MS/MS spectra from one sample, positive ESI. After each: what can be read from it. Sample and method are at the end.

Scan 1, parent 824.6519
184.0729: 4 [C5H15NO4P+]
278.2831: 4
397.3658: 11 [C25H49O3+]
626.6212: 3
644.6331: 8 [C43H82NO2+]
683.5944: 100 [C45H79O4+]
806.6846: 17
Best ion formula, uncertain: C48H91NO7P+. Estimated probability 0.66. Observed at 8.0 min.

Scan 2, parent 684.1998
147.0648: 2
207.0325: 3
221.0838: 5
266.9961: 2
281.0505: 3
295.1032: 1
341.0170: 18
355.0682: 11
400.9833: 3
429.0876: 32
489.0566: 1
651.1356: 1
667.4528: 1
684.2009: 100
Likely siloxane background ion. Estimated probability 0.95. Observed at 8.1 min.

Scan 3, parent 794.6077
132.1383: 5 [C7H18NO+]
184.0718: 1
264.2709: 1
269.2300: 1
349.3472: 1 [C24H45O+]
361.2729: 14 [C23H37O3+]
375.2872: 1 [C24H39O3+]
420.3180: 1
434.3370: 10 [C23H49NO4P+]
484.2807: 2 [C25H43NO6P+]
632.6423: 1
653.5662: 12
776.5864: 1
794.5964: 100 [C46H85NO7P+ precursor]
Best ion formula, uncertain: C46H85NO7P+. Class: Glycerophospholipids. Estimated probability 0.86. Observed at 8.1 min.

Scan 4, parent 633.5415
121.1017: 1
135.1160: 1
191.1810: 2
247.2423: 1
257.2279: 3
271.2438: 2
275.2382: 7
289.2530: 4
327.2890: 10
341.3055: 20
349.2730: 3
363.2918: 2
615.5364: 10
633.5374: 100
Candidate ion formulas, none certain: C40H73O5+, score 0.59; C38H74NaO5+, score 0.11. Top candidate: [M+H]+ of C40H72O5. If C40H73O5+: peaks explained: 615.5364 C40H71O4+, 349.2730 C22H37O3+, 341.3055 C21H41O3+, 327.2890 C20H39O3+, 289.2530 C20H33O+, 275.2382 C19H31O+, 271.2438 C20H31+, 257.2279 C19H29+. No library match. Observed at 8.2 min.

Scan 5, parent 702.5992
311.2658: 4
325.2790: 4
329.2838: 8 [C23H37O+]
339.2906: 24 [C21H39O3+]
379.3123: 3
385.3108: 3
393.3313: 3
403.3216: 13
417.3319: 3
593.5311: 3
620.5327: 6
667.5631: 80
685.5706: 74 [C42H78NaO5+]
702.5983: 100 [C42H81NNaO5+ precursor]
Best ion formula, uncertain: C42H81NNaO5+. This ion alone may not settle the call. Estimated probability 0.68. Observed at 8.3 min.

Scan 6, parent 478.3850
88.1128: 100 [C5H14N+]
337.2641: 3
461.3018: 3
478.3902: 92 [C29H52NO4+ precursor]
Best ion formula, uncertain: C29H52NO4+. A better scan would help confirm this. Estimated probability 0.78. Observed at 8.3 min.

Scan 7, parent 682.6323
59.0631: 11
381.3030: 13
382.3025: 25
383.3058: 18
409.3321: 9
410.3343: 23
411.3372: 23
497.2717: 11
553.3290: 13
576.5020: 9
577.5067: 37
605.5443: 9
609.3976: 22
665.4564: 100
Best ion formula, uncertain: C42H84NO5+. Observed at 8.5 min.

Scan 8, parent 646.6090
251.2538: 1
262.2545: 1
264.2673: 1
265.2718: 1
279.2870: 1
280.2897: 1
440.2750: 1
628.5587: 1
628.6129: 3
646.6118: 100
Best ion formula, uncertain: C42H80NO3+. Observed at 8.7 min.

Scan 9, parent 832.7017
533.4167: 10 [C33H57O5+]
535.4365: 4 [C33H59O5+]
547.4686: 7 [C35H63O4+]
549.4936: 6
561.4464: 12
563.4624: 9
573.4766: 4 [C36H63NO4+•]
575.5010: 14 [C37H67O4+]
577.5183: 6 [C37H69O4+]
589.4767: 3
691.6498: 16
797.6628: 15 [C51H89O6+]
815.6736: 7 [C51H91O7+]
832.6966: 100 [C51H94NO7+ precursor]
Best ion formula, uncertain: C51H94NO7+. Estimated probability 0.59. Observed at 8.8 min.

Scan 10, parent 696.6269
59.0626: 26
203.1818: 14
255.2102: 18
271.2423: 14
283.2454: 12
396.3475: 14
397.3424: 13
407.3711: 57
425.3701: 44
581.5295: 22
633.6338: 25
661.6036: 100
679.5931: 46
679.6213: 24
Ion formula C46H82NO3+; adduct and structure open. A better scan would help confirm this. Observed at 8.8 min.

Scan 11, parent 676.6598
264.2680: 21 [C18H34N+]
282.2784: 3
292.2994: 19 [C20H38N+]
310.3105: 3
628.6309: 3
640.6381: 13 [C44H82NO+]
658.6476: 100 [C44H84NO2+]
676.6575: 32 [C44H86NO3+ precursor]
A weak lead: Cer 44:2;O2, C44H85NO3, [M+H]+. Estimated probability 0.58. Observed at 8.9 min.

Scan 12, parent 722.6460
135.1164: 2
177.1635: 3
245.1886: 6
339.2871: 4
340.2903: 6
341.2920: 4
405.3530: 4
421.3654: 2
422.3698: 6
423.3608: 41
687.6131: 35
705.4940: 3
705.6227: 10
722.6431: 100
Precursor loses NH3 to 705.6227, H2O + NH3 to 687.6131. Low-mass fragments fit 135.1164 C10H15+. No confident formula. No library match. Observed at 9.0 min.

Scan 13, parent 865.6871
547.4696: 14
548.4730: 24
549.4822: 5 [C33H66NaO4+]
550.4893: 7
573.4840: 2
574.4901: 5
575.5012: 24
576.5060: 51
578.5186: 3
602.5240: 3
604.5352: 6
830.7278: 35
848.7377: 16
865.6974: 100 [C53H94NaO7+ precursor]
Best ion formula, uncertain: C53H94NaO7+. Observed at 9.1 min.

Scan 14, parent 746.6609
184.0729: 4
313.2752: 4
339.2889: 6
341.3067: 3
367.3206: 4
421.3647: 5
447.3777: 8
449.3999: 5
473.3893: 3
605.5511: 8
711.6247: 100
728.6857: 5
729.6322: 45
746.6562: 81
Precursor loses H2O + NH3 to 711.6247. Candidate ion formulas, none certain: C45H89NNaO5+, score 0.12. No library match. Observed at 9.1 min.

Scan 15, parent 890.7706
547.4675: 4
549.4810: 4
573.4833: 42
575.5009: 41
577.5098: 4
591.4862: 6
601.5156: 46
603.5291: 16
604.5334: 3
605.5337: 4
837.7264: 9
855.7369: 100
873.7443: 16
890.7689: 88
Ion formula C55H102NO7+; adduct and structure open. The selected precursor is its M+2 isotope peak. Observed at 9.1 min.

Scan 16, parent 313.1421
71.0911: 8
81.0729: 5
89.0651: 3
91.0561: 68
95.0887: 3
109.1040: 5
121.0333: 3
149.0241: 100 [C8H5O3+]
205.0846: 25 [C12H13O3+]
239.0753: 5
239.2450: 5
257.2484: 12
281.2411: 4
313.1422: 32 [C19H21O4+ precursor]
[M+H]+ of C19H20O4; probably Benzyl butyl phthalate, CCCCOC(=O)c1ccccc1C(=O)OCc1ccccc1 or a near isomer. Class: Benzene and substituted derivatives. A better scan would help confirm this. Estimated probability 0.79. Observed at 9.2 min.
Candidates for C19H20O4 [M+H]+, with the chance of each: Benzyl butyl phthalate, CCCCOC(=O)c1ccccc1C(=O)OCc1ccccc1, p=79%; other, p=21%

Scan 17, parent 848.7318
549.4617: 20
561.4744: 6 [C32H65O7+]
563.4859: 10 [C32H67O7+]
575.4976: 17
576.5085: 9 [C37H68O4+•]
577.4982: 13
589.5087: 9 [C37H67NO4+•]
591.5220: 4
603.5288: 4
761.5822: 3
813.6813: 4
830.7415: 5
831.7148: 7
848.7310: 100 [C52H98NO7+ precursor]
Best ion formula, uncertain: C52H98NO7+. Estimated probability 0.72. Observed at 9.2 min.

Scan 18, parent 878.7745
467.3351: 6 [C27H47O6+]
561.4847: 13 [C36H65O4+]
563.4982: 13
573.4868: 7
575.5008: 11 [C37H67O4+]
577.5102: 20 [C36H67NO4+•]
578.4906: 10 [C36H66O5+•]
579.4657: 81 [C35H63O6+]
589.5143: 18
591.5241: 27 [C37H69NO4+•]
603.5317: 100 [C39H71O4+]
605.5107: 15 [C38H69O5+]
843.7364: 29
861.7301: 18
Best ion formula, uncertain: C54H104NO7+. Estimated probability 0.52. Observed at 9.4 min.

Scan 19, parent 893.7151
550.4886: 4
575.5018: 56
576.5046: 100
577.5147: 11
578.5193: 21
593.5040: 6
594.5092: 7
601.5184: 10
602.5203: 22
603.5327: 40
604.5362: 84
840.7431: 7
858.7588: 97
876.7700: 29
Ion formula C55H98NaO7+; adduct and structure open. This ion alone may not settle the call. Observed at 9.4 min.

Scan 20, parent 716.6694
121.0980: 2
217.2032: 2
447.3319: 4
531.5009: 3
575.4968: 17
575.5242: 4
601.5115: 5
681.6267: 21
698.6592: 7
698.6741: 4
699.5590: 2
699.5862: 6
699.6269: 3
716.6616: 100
Precursor loses H2O to 698.6592. No confident formula. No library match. Observed at 9.5 min.

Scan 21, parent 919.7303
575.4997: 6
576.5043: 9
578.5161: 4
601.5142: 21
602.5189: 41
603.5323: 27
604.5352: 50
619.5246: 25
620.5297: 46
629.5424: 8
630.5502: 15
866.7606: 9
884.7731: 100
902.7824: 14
Ion formula C57H100NaO7+; adduct and structure open. This ion alone may not settle the call. Observed at 9.5 min.

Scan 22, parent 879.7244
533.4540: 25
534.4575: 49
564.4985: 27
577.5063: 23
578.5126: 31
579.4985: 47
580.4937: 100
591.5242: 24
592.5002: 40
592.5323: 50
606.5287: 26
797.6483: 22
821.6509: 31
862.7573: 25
Best ion formula, uncertain: C56H96NO6+. The selected precursor is its M+1 isotope peak. Estimated probability 0.52. Observed at 9.7 min.

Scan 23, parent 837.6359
88.1137: 16
89.1164: 1
522.4607: 1
522.5207: 1
524.4709: 1
538.4680: 1
549.4861: 10 [C35H65O4+]
550.4892: 20 [C37H67K+•]
551.5005: 1 [C35H67O4+]
552.4995: 1
577.5117: 4 [C39H70K+]
578.5190: 10 [C39H71K+•]
820.7147: 2
837.6324: 100 [C51H90KO6+ precursor]
Best ion formula, uncertain: C51H90KO6+. Observed at 9.8 min.

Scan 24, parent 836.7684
59.0632: 5
88.1125: 44
313.2750: 6 [C19H37O3+]
522.4536: 4
523.4669: 37
537.5060: 7
545.4487: 5
549.4838: 28
551.5004: 100 [C35H67O4+]
556.4358: 4
563.4700: 8
577.5080: 15 [C36H67NO4+•]
819.7270: 19
819.7927: 34
Ion formula C52H102NO6+; adduct and structure open. Class: Glycerolipids. A better scan would help confirm this. Estimated probability 0.97. Observed at 9.9 min.

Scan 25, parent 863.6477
88.1136: 34
89.1163: 4
313.2733: 3
339.2906: 3
549.4831: 20 [C37H66K+]
550.4880: 37 [C37H67K+•]
564.4669: 5
575.4987: 7 [C39H68K+]
576.5023: 16 [C39H69K+•]
577.5150: 48
578.5195: 100 [C39H71K+•]
590.4798: 4
604.5362: 5
846.7264: 13
Best ion formula, uncertain: C53H92KO6+. Observed at 9.9 min.

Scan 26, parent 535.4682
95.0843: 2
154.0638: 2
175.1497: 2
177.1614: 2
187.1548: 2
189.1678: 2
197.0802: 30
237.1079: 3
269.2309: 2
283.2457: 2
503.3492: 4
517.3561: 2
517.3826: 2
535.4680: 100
Best ion formula, uncertain: C32H64NaO4+. Observed at 9.9 min.

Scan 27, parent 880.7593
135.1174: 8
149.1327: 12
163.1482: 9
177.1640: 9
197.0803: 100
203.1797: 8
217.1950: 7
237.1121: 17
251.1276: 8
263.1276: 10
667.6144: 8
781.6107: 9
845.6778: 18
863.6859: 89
Low-mass fragments fit 163.1482 C12H19+, 149.1327 C11H17+, 135.1174 C10H15+. No confident formula. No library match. Observed at 10.0 min.

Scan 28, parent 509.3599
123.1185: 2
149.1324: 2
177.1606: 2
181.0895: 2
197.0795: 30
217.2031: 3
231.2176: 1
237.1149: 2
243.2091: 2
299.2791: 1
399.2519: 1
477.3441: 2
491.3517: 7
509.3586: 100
Precursor loses H2O to 491.3517. Low-mass fragments fit 149.1324 C11H17+. No confident formula. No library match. Observed at 10.0 min.

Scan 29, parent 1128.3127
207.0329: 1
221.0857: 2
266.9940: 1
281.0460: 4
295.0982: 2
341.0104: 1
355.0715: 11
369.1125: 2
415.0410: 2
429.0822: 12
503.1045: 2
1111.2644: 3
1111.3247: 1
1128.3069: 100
Likely siloxane background ion. Estimated probability 0.95. Observed at 10.1 min.

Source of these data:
Species: Homo sapiens
Study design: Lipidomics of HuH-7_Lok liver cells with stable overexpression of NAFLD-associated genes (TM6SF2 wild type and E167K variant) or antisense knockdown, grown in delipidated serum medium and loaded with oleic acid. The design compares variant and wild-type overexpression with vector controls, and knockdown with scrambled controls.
Run details: medium: delipidated serum DMEM; genotype: TM6SF2 wild type overexpression; treatment: BSA-oleic acid; method: positive mode QTOF; material: cells; strain: HuH-7_Lok; time: 24 hours; dose: 200 uM
Study: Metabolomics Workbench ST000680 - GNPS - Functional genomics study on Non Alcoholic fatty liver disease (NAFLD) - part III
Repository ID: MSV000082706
